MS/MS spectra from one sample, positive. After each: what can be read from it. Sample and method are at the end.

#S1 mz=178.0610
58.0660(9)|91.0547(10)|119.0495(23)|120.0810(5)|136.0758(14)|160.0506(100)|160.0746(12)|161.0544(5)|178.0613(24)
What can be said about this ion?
Likely formula C8H7N3O2 ([M+H]+, ion C8H8N3O2+). Confidence 0.73. tR 31 s.
Annotated peaks: 91.0547 C7H7+ loss of CHN3O2; 160.0506 C8H6N3O+ loss of H2O; 178.0613 precursor

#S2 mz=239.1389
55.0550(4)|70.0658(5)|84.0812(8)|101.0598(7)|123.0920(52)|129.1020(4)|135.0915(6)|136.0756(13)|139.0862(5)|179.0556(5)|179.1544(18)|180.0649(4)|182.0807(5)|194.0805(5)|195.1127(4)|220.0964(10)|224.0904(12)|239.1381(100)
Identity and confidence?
Losses from the precursor: C2H7N to 194.0805. Candidate ion formulas, none certain: C12H19N2O3+, score 0.82. The first would be C12H18N2O3 as [M+H]+. Assuming C12H19N2O3+: fragment formulas: 195.1127 C10H15N2O2+, 182.0807 C9H12NO3+, 139.0862 C7H11N2O+, 136.0756 C8H10NO+, 135.0915 C8H11N2+, 129.1020 C6H13N2O+, 123.0920 C7H11N2+, 101.0598 C5H9O2+, 84.0812 C5H10N+, 70.0658 C4H8N+, 55.0550 C4H7+. tR 27 s.

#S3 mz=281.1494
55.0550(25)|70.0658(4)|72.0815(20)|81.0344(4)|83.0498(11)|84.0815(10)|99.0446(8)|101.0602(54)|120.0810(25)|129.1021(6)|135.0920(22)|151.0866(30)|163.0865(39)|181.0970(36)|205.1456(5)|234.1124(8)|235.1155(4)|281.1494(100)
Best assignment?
Composition C14H21N2O4+; not identified further. A better scan would help confirm this. Confidence 0.96. tR 31 s.
Ranked candidates: C[N+](C)(C)CC(=O)NC(Cc1ccc(O)cc1)C(=O)O as [M]+: 0.30; Val-Tyr, CC(C)C(N)C(=O)NC(Cc1ccc(O)cc1)C(=O)O as [M+H]+: 0.08; something else: 0.62
Annotated peaks: 55.0550 C4H7+; 70.0658 C4H8N+; 72.0815 C4H10N+; 81.0344 C5H5O+; 83.0498 C5H7O+; 84.0815 C5H10N+; 99.0446 C5H7O2+; 101.0602 C5H9O2+; 120.0810 C8H10N+; 129.1021 C6H13N2O+; 135.0920 C8H11N2+; 151.0866 C8H11N2O+; 163.0865 C9H11N2O+; 181.0970 C9H13N2O2+; 234.1124 C13H16NO3+ loss of CH5NO; 281.1494 precursor

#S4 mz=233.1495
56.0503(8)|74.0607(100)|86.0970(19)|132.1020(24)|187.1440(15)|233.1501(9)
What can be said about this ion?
Likely formula C10H20N2O4 ([M+H]+, ion C10H21N2O4+). Confidence 0.99. tR 34 s.
Ranked candidates for C10H20N2O4 [M+H]+: Threonylleucine, CC(C)CC(NC(=O)C(N)C(C)O)C(=O)O: 0.30; Thr-Ile, CCC(C)C(NC(=O)C(N)C(C)O)C(=O)O: 0.10; something else: 0.60
Annotated peaks: 56.0503 C3H6N+; 74.0607 C3H8NO+; 86.0970 C5H12N+; 132.1020 C6H14NO2+; 187.1440 C9H19N2O2+ loss of CH2O2; 233.1501 precursor

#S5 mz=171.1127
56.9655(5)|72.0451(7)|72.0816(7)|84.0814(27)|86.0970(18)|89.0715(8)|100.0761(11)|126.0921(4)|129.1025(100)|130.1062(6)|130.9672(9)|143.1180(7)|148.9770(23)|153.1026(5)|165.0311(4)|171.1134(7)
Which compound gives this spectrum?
Likely formula C8H14N2O2 ([M+H]+, ion C8H15N2O2+). Confidence 0.78. tR 36 s.
Annotated peaks: 72.0451 C3H6NO+ loss of C5H9NO; 72.0816 C4H10N+ loss of C4H5NO2; 84.0814 C5H10N+ loss of C3H5NO2; 86.0970 C5H12N+ loss of C3H3NO2; 89.0715 C3H9N2O+ loss of C5H6O; 100.0761 C5H10NO+ loss of C3H5NO; 126.0921 C7H12NO+ loss of CH3NO; 129.1025 C6H13N2O+ loss of C2H2O; 143.1180 C7H15N2O+ loss of CO; 153.1026 C8H13N2O+ loss of H2O; 171.1134 precursor

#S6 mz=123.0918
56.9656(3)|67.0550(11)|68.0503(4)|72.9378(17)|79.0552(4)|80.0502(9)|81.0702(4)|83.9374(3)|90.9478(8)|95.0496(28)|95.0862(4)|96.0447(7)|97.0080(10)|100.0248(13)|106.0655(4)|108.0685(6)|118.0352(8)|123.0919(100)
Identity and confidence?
Ion formula probably C7H11N2+. May be an in-source fragment. tR 32 s.

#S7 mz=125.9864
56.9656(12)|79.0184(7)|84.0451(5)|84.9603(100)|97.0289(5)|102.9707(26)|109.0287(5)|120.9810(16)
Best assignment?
Probably not a sample metabolite as such: calcium adduct ion, CaC3H4NO2+. Confidence 0.65. tR 37 s.

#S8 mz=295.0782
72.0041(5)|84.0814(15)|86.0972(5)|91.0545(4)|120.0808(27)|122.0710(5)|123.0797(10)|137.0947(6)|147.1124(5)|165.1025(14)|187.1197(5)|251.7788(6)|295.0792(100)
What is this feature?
Ion formula probably C10H19N2O4S2+. The call may need more than this one scan. Confidence 0.52. tR 36 s.
Ranked candidates for C10H18N2O4S2 [M+H]+: CCC(C)C1=NC(C(=O)NCCS(=O)(=O)O)CS1: 0.21; something else: 0.79
Annotated peaks: 84.0814 C5H10N+; 86.0972 C5H12N+; 91.0545 C7H7+; 120.0808 C8H10N+; 147.1124 C6H15N2O2+; 165.1025 C9H13N2O+; 295.0792 precursor

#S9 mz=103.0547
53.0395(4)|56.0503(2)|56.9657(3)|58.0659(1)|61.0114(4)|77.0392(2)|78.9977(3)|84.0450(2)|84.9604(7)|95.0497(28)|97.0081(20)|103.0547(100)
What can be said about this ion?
Ion formula probably C8H7+. Another ion of the same compound would help confirm this. tR 30 s.

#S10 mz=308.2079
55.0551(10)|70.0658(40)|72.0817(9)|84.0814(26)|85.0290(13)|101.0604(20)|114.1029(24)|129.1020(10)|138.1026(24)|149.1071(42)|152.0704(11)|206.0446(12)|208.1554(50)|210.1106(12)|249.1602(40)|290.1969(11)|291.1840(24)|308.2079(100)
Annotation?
Low-mass fragments fit 149.1071 C9H13N2+, 138.1026 C7H12N3+, 114.1029 C5H12N3+, 101.0604 C5H9O2+, 85.0290 C4H5O2+, 84.0814 C5H10N+, 70.0658 C4H8N+. tR 27 s.

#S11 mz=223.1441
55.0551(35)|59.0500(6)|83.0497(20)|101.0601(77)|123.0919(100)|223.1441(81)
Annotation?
Ion formula probably C12H19N2O2+. Confidence 0.84. tR 30 s.
Annotated peaks: 55.0551 C4H7+; 59.0500 C3H7O+; 83.0497 C5H7O+; 101.0601 C5H9O2+; 123.0919 C7H11N2+; 223.1441 precursor

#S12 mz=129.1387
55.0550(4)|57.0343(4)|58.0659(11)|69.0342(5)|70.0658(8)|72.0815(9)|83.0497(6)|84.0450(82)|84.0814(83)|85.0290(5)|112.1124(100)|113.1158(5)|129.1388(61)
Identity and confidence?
Likely formula C7H16N2 ([M+H]+, ion C7H17N2+). Confidence 0.89. tR 26 s.
Ranked candidates for C7H16N2 [M+H]+: 3-pyrrolidin-1-ylpropan-1-amine, NCCCN1CCCC1: 0.28; 3-(butylideneamino)propan-1-amine, CCCC=NCCCN: 0.04; something else: 0.68
Annotated peaks: 55.0550 C4H7+ loss of C3H10N2; 58.0659 C3H8N+ loss of C4H9N; 70.0658 C4H8N+ loss of C3H9N; 72.0815 C4H10N+ loss of C3H7N; 84.0814 C5H10N+ loss of C2H7N; 112.1124 C7H14N+ loss of NH3; 129.1388 precursor

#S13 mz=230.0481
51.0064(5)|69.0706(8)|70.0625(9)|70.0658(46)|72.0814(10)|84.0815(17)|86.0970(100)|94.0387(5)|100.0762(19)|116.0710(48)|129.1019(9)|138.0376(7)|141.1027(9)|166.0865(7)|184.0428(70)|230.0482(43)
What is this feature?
Likely formula C9H11NO4S ([M+H]+, ion C9H12NO4S+). Likely class: Carboxylic acids and derivatives. A better scan would help confirm this. Confidence 0.74. tR 36 s.
Ranked candidates for C9H11NO4S [M+H]+: CC1=C(C)C(=O)N(C(CS)C(=O)O)C1=O (in silico): 0.06; CC1=C(O)C(=O)C2(C)SCC(C(=O)O)N12: 0.04; something else: 0.90
Annotated peaks: 69.0706 C5H9+; 70.0658 C4H8N+; 84.0815 C5H10N+; 100.0762 C5H10NO+; 116.0710 C5H10NO2+; 138.0376 C7H8NS+ loss of C2H4O4; 166.0865 C9H12NO2+ loss of O2S; 184.0428 C8H10NO2S+ loss of CH2O2; 230.0482 precursor

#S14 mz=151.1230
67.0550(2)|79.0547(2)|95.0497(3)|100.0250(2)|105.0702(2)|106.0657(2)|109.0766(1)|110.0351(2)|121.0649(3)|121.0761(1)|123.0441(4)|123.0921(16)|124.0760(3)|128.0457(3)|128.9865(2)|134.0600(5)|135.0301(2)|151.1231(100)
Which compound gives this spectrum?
Ion formula probably C9H15N2+. tR 30 s.

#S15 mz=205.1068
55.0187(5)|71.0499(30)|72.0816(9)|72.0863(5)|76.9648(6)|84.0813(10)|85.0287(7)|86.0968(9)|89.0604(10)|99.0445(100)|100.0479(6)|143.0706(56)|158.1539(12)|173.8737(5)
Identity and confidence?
Low-mass fragments fit 143.0706 C7H11O3+, 99.0445 C5H7O2+, 89.0604 C4H9O2+, 86.0968 C5H12N+, 85.0287 C4H5O2+, 84.0813 C5H10N+, 71.0499 C4H7O+. tR 33 s.

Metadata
Sample origin: Rattus norvegicus
Instrument: Q Exactive
Sleep: sleep deprivation
Extract: methanol-water methanol-water (1:1)
Material: feces
Method: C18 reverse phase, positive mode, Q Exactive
Strain: Sprague Dawley
Time: time point 3
Treatment: prebiotic diet (GOS and polydextrose)
Latitude and longitude as deposited: 42.06 N, 87.67 W
Title: ONR Primary - Stool and Plasma
